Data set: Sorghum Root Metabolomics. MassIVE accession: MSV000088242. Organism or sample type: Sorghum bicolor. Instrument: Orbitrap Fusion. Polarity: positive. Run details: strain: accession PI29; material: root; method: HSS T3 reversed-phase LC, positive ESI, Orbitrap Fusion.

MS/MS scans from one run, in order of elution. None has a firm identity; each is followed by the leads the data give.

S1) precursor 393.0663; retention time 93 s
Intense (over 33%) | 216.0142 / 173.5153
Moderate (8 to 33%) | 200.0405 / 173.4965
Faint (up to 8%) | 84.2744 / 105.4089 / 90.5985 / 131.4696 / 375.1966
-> Tentative composition C14H18N4NaO4S2+.
Fragment ions: m/z 216.0142 C8H10NO2S2+; m/z 200.0405 C5H14NO3S2+
Chance of each structure for C14H18N4O4S2 [M+Na]+: Thiophanate, CCOC(=O)NC(=S)Nc1ccccc1NC(=S)NC(=O)OCC: 36%; none of these: 64%

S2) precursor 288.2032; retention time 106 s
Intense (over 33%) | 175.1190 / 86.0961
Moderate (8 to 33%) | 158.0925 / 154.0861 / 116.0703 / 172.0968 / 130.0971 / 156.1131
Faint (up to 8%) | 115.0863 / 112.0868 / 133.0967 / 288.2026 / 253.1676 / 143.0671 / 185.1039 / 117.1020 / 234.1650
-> Likely isoleucylarginine, CCC(C)C(N)C(=O)NC(CCCN=C(N)N)C(=O)O or a close isomer (C12H25N5O3, [M+H]+). Class: Carboxylic acids and derivatives.
Fragment ions: m/z 288.2026 C12H26N5O3+ (precursor); m/z 175.1190 C6H15N4O2+; m/z 172.0968 C8H14NO3+; m/z 158.0925 C6H12N3O2+; m/z 156.1131 C7H14N3O+; m/z 154.0861 C8H12NO2+; m/z 133.0967 C5H13N2O2+; m/z 130.0971 C5H12N3O+; m/z 116.0703 C5H10NO2+; m/z 115.0863 C5H11N2O+; m/z 112.0868 C5H10N3+; m/z 86.0961 C5H12N+
Chance of each structure for C12H25N5O3 [M+H]+: LR dipeptide, CC(C)CC(N)C(=O)NC(CCCN=C(N)N)C(=O)O: 24%; isoleucylarginine, CCC(C)C(N)C(=O)NC(CCCN=C(N)N)C(=O)O: 13%; none of these: 63%

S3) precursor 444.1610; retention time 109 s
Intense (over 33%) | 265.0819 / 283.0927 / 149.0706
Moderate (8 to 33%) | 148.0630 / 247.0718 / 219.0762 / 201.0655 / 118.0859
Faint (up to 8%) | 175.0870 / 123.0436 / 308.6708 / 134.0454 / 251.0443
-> Fragments with one fitting formula: 123.0436 C7H7O2+, 118.0859 C5H12NO2+.

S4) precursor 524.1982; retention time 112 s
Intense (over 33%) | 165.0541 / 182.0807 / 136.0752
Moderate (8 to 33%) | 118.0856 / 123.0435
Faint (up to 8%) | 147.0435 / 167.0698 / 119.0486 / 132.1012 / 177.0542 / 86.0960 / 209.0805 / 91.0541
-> Candidate ion formulas, none certain: C21H34NO14+, score 0.75; C22H38NO9S2+, score 0.13; C32H31NO4P+, score 0.09. If C21H34NO14+: peaks explained: 182.0807 C9H12NO3+, 177.0542 C10H9O3+, 167.0698 C9H11O3+, 165.0541 C9H9O3+, 147.0435 C9H7O2+, 123.0435 C7H7O2+, 119.0486 C8H7O+.

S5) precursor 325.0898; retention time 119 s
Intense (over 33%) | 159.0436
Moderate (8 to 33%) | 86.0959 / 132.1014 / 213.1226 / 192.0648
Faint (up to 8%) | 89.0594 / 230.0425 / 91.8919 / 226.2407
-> Fragments with one fitting formula: 132.1014 C6H14NO2+, 89.0594 C4H9O2+, 86.0959 C5H12N+.

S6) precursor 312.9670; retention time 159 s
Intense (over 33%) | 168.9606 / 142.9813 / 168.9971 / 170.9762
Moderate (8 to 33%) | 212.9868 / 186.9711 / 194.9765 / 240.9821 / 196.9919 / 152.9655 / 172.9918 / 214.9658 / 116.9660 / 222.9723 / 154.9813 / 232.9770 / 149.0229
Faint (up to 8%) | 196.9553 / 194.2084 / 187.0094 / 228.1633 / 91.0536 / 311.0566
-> Likely inorganic or metal-containing ion.

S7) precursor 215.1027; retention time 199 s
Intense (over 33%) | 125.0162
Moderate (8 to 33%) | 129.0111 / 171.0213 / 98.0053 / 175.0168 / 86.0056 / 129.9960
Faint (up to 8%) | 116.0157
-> Tentative composition C9H15N2O4+. Another ion of the same compound would help confirm this. Much of the strong signal is not assigned to this ion.

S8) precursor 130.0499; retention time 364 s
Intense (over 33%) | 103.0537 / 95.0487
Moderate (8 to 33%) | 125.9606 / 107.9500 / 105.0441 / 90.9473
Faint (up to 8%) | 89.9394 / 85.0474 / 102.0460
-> Tentative composition C5H8NO3+. Much of the strong signal is not assigned to this ion.

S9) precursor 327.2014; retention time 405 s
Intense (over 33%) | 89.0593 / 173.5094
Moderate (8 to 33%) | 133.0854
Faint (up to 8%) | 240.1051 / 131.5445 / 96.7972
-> Best structure, with high confidence: heptaethylene glycol, OCCOCCOCCOCCOCCOCCOCCO (C14H30O8, [M+H]+). Class: Organooxygen compounds.
Fragment ions: m/z 133.0854 C6H13O3+ (piece *CCOCCOCCO); m/z 89.0593 C4H9O2+ (piece *CCOCCO)
Chance of each structure for C14H30O8 [M+H]+: heptaethylene glycol, OCCOCCOCCOCCOCCOCCOCCO: 97%; none of these: 3%

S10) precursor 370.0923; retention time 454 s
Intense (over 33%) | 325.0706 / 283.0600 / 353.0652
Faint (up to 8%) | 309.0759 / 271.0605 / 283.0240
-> Ion formula C19H16NO7+; adduct and structure open.
Fragment ions: m/z 353.0652 C19H13O7+; m/z 283.0600 C16H11O5+

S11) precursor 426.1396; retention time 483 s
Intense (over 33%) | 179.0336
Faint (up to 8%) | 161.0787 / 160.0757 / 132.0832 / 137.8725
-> Tentative composition C19H24NO10+.
Fragment ions: m/z 179.0336 C9H7O4+; m/z 160.0757 C10H10NO+

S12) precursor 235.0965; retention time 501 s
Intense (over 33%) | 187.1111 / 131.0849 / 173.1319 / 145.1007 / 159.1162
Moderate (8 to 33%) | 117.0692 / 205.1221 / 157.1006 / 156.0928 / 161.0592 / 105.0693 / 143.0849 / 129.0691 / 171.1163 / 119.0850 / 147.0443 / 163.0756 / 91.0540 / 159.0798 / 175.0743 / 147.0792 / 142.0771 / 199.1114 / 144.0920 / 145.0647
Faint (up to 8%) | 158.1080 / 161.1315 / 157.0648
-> Ion formula C13H15O4+; adduct and structure open.
Fragment ions: m/z 175.0743 C11H11O2+; m/z 163.0756 C10H11O2+; m/z 161.0592 C10H9O2+; m/z 159.0798 C11H11O+; m/z 157.1006 C12H13+; m/z 157.0648 C11H9O+; m/z 156.0928 C12H12+•; m/z 147.0792 C10H11O+; m/z 147.0443 C9H7O2+; m/z 145.1007 C11H13+; m/z 145.0647 C10H9O+; m/z 143.0849 C11H11+; m/z 131.0849 C10H11+; m/z 129.0691 C10H9+; m/z 119.0850 C9H11+; m/z 117.0692 C9H9+; m/z 105.0693 C8H9+; m/z 91.0540 C7H7+

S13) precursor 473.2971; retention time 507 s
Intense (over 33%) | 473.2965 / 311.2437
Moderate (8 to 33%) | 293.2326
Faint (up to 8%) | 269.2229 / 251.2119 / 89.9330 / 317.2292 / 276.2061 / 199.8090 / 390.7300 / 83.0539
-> Losses from the precursor: C6H10O5 to 311.2437, C6H12O6 to 293.2326.

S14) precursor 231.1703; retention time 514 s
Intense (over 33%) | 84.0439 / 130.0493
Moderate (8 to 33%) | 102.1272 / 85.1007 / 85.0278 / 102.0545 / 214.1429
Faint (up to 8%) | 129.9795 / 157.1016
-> [M+H]+ of C11H22N2O3; best candidate, uncertain: 2-amino-5-(hexylamino)-5-oxopentanoic acid, CCCCCCNC(=O)CCC(N)C(=O)O.
Fragment ions: m/z 214.1429 C11H20NO3+; m/z 130.0493 C5H8NO3+; m/z 102.1272 C6H16N+; m/z 102.0545 C4H8NO2+; m/z 85.1007 C6H13+; m/z 85.0278 C4H5O2+; m/z 84.0439 C4H6NO+
Chance of each structure for C11H22N2O3 [M+H]+: 2-amino-5-(hexylamino)-5-oxopentanoic acid, CCCCCCNC(=O)CCC(N)C(=O)O: 53%; none of these: 47%

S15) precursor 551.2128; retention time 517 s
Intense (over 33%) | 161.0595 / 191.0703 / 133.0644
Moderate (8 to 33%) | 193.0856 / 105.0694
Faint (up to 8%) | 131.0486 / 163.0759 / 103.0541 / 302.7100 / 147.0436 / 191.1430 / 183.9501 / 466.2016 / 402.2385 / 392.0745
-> Likely formula C27H34O12 ([M+H]+, ion C27H35O12+).
Fragment ions: m/z 193.0856 C11H13O3+; m/z 191.0703 C11H11O3+; m/z 161.0595 C10H9O2+; m/z 133.0644 C9H9O+; m/z 131.0486 C9H7O+; m/z 105.0694 C8H9+; m/z 103.0541 C8H7+

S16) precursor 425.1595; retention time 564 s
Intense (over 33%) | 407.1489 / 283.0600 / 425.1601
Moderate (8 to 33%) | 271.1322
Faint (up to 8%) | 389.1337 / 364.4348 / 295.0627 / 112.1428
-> Tentative composition C24H25O7+.

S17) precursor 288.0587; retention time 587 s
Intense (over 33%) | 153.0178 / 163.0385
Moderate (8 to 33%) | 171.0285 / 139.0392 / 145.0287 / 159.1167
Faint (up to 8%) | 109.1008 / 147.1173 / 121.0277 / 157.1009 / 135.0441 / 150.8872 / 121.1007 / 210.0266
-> Tentative composition C15H11O6+. The selected precursor is its M+1 isotope peak.

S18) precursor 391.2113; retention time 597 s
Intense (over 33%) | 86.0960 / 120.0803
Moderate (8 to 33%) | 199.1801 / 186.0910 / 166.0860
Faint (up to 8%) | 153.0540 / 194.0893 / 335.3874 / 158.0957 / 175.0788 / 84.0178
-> Fragments with one fitting formula: 166.0860 C9H12NO2+, 158.0957 C11H12N+, 153.0540 C8H9O3+, 120.0803 C8H10N+, 86.0960 C5H12N+.

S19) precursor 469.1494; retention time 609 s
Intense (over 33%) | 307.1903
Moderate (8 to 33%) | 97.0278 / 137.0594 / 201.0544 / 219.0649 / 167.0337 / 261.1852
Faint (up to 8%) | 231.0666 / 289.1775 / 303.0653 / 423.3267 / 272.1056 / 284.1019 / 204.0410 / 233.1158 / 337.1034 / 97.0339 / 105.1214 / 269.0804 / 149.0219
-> Fragments with one fitting formula: 137.0594 C8H9O2+, 97.0278 C5H5O2+.
